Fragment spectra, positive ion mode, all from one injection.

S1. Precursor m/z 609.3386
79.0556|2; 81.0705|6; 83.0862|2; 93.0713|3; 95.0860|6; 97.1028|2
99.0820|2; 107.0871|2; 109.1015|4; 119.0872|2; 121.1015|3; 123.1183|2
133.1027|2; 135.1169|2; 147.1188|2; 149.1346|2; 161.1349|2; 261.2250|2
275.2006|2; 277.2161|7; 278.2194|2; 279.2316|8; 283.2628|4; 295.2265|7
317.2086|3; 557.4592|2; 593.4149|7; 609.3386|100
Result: [M+Na]+ of C34H50O8, probably Cc1cc(CCC(=O)OCCOCCOCCOC(=O)CCc2cc(C)c(O)c(C(C)(C)C)c2)cc(C(C)(C)C)c1O. Class: Benzene and substituted derivatives. This ion alone may not settle the call. Elutes at 349 s.
Peaks: m/z 81.0705 C6H9+; m/z 83.0862 C6H11+; m/z 95.0860 C7H11+; m/z 109.1015 C8H13+; m/z 121.1015 C9H13+; m/z 135.1169 C10H15+; m/z 275.2006 C18H27O2+; m/z 277.2161 C18H29O2+; m/z 279.2316 C18H31O2+; m/z 283.2628 C18H35O2+; m/z 317.2086 C18H30NaO3+; m/z 609.3386 C34H50NaO8+ precursor

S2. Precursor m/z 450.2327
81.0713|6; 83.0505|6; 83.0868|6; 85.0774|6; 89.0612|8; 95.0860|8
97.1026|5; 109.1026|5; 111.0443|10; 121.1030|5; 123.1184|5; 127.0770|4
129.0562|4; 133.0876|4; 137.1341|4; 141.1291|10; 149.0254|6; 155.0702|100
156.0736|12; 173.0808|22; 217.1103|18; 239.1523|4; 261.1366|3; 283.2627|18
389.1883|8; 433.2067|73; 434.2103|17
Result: [M+NH4]+ of C20H32O10; best candidate, uncertain: 1,4,7,14,17,20-hexaoxacyclohexacosane-8,13,21,26-tetrone, O=C1CCCCC(=O)OCCOCCOC(=O)CCCCC(=O)OCCOCCO1. Class: Carboxylic acids and derivatives. A better scan would help confirm this. Elutes at 349 s.
Possible structures for C20H32O10 [M+NH4]+ (probability): 1,4,7,14,17,20-hexaoxacyclohexacosane-8,13,21,26-tetrone, O=C1CCCCC(=O)OCCOCCOC(=O)CCCCC(=O)OCCOCCO1, p=66%; something else, p=34%
Peaks: m/z 95.0860 C7H11+; m/z 111.0443 C6H7O2+; m/z 155.0702 C8H11O3+; m/z 173.0808 C8H13O4+; m/z 217.1103 C13H15NO2+•; m/z 433.2067 C20H33O10+ (loss of NH3)

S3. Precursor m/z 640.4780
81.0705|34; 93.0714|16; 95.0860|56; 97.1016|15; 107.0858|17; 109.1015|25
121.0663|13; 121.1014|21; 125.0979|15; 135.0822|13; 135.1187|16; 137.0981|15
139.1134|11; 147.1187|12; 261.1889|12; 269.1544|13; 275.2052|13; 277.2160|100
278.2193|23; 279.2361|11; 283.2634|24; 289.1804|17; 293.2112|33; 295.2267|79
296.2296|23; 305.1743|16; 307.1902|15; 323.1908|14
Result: Best ion formula, uncertain: C36H66NO8+. Elutes at 350 s.
Peaks: m/z 81.0705 C6H9+; m/z 95.0860 C7H11+; m/z 97.1016 C7H13+; m/z 107.0858 C8H11+; m/z 109.1015 C8H13+; m/z 121.1014 C9H13+; m/z 269.1544 C18H21O2+; m/z 277.2160 C18H29O2+; m/z 283.2634 C18H35O2+; m/z 289.1804 C18H25O3+; m/z 293.2112 C18H29O3+; m/z 295.2267 C18H31O3+; m/z 305.1743 C18H25O4+; m/z 307.1902 C18H27O4+

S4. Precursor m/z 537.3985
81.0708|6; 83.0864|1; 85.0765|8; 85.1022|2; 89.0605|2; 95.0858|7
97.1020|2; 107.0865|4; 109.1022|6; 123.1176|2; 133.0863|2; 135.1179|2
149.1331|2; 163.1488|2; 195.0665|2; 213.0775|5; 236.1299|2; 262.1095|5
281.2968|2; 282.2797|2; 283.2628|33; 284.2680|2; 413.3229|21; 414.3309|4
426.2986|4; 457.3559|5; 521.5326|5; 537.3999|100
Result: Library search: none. No formula scored well. By mass alone: 149.1331 C11H17+, 123.1176 C9H15+, 109.1022 C8H13+, 107.0865 C8H11+, 97.1020 C7H13+, 95.0858 C7H11+, 89.0605 C4H9O2+, 85.0765 C4H9N2+. Elutes at 350 s.

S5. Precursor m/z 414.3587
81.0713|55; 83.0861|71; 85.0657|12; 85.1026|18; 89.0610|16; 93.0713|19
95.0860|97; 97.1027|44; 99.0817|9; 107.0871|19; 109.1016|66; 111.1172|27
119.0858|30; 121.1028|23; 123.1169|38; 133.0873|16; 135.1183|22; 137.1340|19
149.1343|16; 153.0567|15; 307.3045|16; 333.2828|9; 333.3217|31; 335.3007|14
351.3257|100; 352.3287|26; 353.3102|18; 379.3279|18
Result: C24H48NO4+; most likely C24H44O4 as [M+NH4]+. No structure assigned. Elutes at 351 s.
Peaks: m/z 83.0861 C6H11+; m/z 85.0657 C5H9O+; m/z 95.0860 C7H11+; m/z 99.0817 C6H11O+; m/z 109.1016 C8H13+; m/z 111.1172 C8H15+; m/z 119.0858 C9H11+; m/z 123.1169 C9H15+; m/z 351.3257 C23H43O2+ (loss of CH5NO2)

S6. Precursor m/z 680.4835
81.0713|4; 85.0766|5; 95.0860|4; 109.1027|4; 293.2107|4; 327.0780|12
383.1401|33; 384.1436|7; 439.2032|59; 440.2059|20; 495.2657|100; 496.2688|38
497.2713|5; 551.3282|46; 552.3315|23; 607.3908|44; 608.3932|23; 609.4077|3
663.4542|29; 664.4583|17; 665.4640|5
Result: [M+NH4]+ of C42H63O4P, probably Tris(2,4-di-tert-butylphenyl)phosphate, CC(C)(C)c1ccc(OP(=O)(Oc2ccc(C(C)(C)C)cc2C(C)(C)C)Oc2ccc(C(C)(C)C)cc2C(C)(C)C)c(C(C)(C)C)c1. Class: Organic phosphoric acids and derivatives. Elutes at 352 s.
Possible structures for C42H63O4P [M+NH4]+ (probability): Tris(2,4-di-tert-butylphenyl)phosphate, CC(C)(C)c1ccc(OP(=O)(Oc2ccc(C(C)(C)C)cc2C(C)(C)C)Oc2ccc(C(C)(C)C)cc2C(C)(C)C)c(C(C)(C)C)c1, p=85%; something else, p=15%
Peaks: m/z 95.0860 C7H11+; m/z 327.0780 C18H16O4P+; m/z 439.2032 C26H32O4P+; m/z 495.2657 C30H40O4P+ (loss of C12H27N); m/z 551.3282 C34H48O4P+ (loss of C8H19N); m/z 607.3908 C38H56O4P+ (loss of C4H11N); m/z 663.4542 C42H64O4P+ (loss of NH3)

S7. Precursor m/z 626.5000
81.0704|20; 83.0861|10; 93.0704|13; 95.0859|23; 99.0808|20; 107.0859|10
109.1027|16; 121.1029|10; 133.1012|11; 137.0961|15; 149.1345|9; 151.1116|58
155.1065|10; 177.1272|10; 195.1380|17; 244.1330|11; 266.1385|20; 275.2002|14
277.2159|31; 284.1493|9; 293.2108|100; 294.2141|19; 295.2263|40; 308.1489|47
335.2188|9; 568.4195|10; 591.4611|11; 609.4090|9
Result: Best ion formula, uncertain: C36H68NO7+. This ion alone may not settle the call. Elutes at 353 s.
Peaks: m/z 81.0704 C6H9+; m/z 83.0861 C6H11+; m/z 93.0704 C7H9+; m/z 95.0859 C7H11+; m/z 99.0808 C6H11O+; m/z 107.0859 C8H11+; m/z 133.1012 C10H13+; m/z 137.0961 C9H13O+; m/z 151.1116 C10H15O+; m/z 155.1065 C9H15O2+; m/z 177.1272 C12H17O+; m/z 195.1380 C12H19O2+; m/z 244.1330 C15H18NO2+; m/z 266.1385 C14H20NO4+; m/z 275.2002 C18H27O2+; m/z 277.2159 C18H29O2+; m/z 284.1493 C14H22NO5+; m/z 293.2108 C18H29O3+; m/z 308.1489 C16H22NO5+; m/z 591.4611 C36H63O6+ (loss of H2O + NH3)

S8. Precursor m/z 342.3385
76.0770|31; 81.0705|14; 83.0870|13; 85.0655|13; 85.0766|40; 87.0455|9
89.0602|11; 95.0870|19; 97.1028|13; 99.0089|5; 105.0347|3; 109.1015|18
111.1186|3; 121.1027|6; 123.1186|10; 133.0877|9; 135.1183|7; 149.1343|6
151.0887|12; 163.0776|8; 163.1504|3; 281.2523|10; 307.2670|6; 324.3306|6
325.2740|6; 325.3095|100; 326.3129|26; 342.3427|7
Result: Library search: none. No formula scored well. By mass alone: 109.1015 C8H13+, 89.0602 C4H9O2+, 85.0766 C4H9N2+, 85.0655 C5H9O+, 81.0705 C6H9+. Elutes at 353 s.

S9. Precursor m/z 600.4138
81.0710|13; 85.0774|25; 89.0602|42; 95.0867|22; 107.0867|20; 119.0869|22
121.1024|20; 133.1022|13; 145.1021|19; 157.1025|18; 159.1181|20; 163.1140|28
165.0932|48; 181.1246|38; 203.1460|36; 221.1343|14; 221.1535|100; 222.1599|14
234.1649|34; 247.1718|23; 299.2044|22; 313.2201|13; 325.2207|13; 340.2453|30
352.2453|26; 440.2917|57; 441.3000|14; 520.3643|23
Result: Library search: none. No formula scored well. By mass alone: 145.1021 C11H13+, 133.1022 C10H13+, 89.0602 C4H9O2+. Possible markers: 89.0602 (polyethylene glycol unit). Elutes at 353 s.

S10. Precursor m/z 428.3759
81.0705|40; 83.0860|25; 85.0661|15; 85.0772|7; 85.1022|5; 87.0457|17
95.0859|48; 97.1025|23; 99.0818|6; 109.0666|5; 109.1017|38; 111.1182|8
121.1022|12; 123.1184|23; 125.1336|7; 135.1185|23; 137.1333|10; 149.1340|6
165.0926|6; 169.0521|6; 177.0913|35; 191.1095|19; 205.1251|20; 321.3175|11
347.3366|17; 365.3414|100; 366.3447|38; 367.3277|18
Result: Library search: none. No formula scored well. By mass alone: 137.1333 C10H17+, 121.1022 C9H13+, 109.1017 C8H13+, 95.0859 C7H11+, 83.0860 C6H11+, 81.0705 C6H9+. Elutes at 353 s.

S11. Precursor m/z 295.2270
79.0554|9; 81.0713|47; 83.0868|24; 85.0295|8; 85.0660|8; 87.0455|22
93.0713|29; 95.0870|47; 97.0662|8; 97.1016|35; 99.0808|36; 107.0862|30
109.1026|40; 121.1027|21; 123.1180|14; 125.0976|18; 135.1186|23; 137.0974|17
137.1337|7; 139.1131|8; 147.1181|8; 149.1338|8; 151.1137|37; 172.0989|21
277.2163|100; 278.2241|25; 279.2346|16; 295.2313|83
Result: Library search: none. No formula scored well. Neutral losses: H2O to 277.2163. By mass alone: 107.0862 C8H11+, 99.0808 C6H11O+, 97.1016 C7H13+. Elutes at 355 s.

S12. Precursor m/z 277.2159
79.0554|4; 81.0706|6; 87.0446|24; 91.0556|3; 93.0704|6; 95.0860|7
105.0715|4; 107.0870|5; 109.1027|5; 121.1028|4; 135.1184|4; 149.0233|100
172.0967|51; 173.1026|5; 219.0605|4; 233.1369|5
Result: Composition C18H29O2+; not identified further. A better scan would help confirm this. Some main peaks are unassigned, so the spectrum may be mixed. Elutes at 356 s.

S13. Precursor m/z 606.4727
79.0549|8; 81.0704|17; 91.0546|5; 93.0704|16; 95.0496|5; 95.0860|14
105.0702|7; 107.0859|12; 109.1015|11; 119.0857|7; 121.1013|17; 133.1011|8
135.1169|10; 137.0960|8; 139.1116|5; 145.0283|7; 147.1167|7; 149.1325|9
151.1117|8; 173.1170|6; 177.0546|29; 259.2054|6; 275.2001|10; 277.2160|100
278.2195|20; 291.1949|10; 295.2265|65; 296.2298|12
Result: Best ion formula, uncertain: C36H64NO6+. Elutes at 356 s.
Peaks: m/z 79.0549 C6H7+; m/z 81.0704 C6H9+; m/z 91.0546 C7H7+; m/z 93.0704 C7H9+; m/z 95.0496 C6H7O+; m/z 95.0860 C7H11+; m/z 105.0702 C8H9+; m/z 107.0859 C8H11+; m/z 109.1015 C8H13+; m/z 119.0857 C9H11+; m/z 121.1013 C9H13+; m/z 133.1011 C10H13+; m/z 135.1169 C10H15+; m/z 137.0960 C9H13O+; m/z 139.1116 C9H15O+; m/z 145.0283 C9H5O2+; m/z 147.1167 C11H15+; m/z 149.1325 C11H17+; m/z 151.1117 C10H15O+; m/z 173.1170 C9H17O3+; m/z 177.0546 C10H9O3+; m/z 259.2054 C18H27O+; m/z 277.2160 C18H29O2+; m/z 295.2265 C18H31O3+

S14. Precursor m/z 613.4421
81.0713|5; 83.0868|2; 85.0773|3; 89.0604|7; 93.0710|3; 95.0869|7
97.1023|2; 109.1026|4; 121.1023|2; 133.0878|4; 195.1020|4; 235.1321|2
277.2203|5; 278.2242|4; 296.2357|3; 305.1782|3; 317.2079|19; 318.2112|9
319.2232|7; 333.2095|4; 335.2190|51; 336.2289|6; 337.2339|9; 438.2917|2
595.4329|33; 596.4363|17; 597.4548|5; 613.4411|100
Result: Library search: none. Ranked ion formulas (unconfirmed): C33H61N2O8+ 0.87. If right, neutral C33H60N2O8, [M+H]+. Under C33H61N2O8+: main product ions: 595.4329 C33H59N2O7+, 337.2339 C15H33N2O6+, 335.2190 C15H31N2O6+, 319.2232 C15H31N2O5+, 317.2079 C15H29N2O5+, 195.1020 C11H15O3+, 93.0710 C7H9+. Neutral losses: H2O to 595.4329. Elutes at 357 s.

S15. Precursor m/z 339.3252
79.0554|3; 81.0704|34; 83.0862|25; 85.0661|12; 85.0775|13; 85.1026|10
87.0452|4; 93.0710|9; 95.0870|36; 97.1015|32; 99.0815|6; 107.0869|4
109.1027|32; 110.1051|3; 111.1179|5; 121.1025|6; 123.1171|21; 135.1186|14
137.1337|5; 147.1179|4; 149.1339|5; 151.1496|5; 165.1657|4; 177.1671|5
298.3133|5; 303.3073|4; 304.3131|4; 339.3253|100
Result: Best ion formula, uncertain: C22H43O2+. This ion alone may not settle the call. Elutes at 357 s.
Peaks: m/z 79.0554 C6H7+; m/z 81.0704 C6H9+; m/z 83.0862 C6H11+; m/z 87.0452 C4H7O2+; m/z 93.0710 C7H9+; m/z 97.1015 C7H13+; m/z 99.0815 C6H11O+; m/z 111.1179 C8H15+; m/z 121.1025 C9H13+; m/z 123.1171 C9H15+; m/z 137.1337 C10H17+; m/z 147.1179 C11H15+ (loss of C11H28O2); m/z 149.1339 C11H17+ (loss of C11H26O2); m/z 339.3253 C22H43O2+ precursor

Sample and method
Species: Zea mays
Instrument: Q-Exactive
This injection: method: Q-Exactive LC-MS/MS
Study: 3D-Maize I
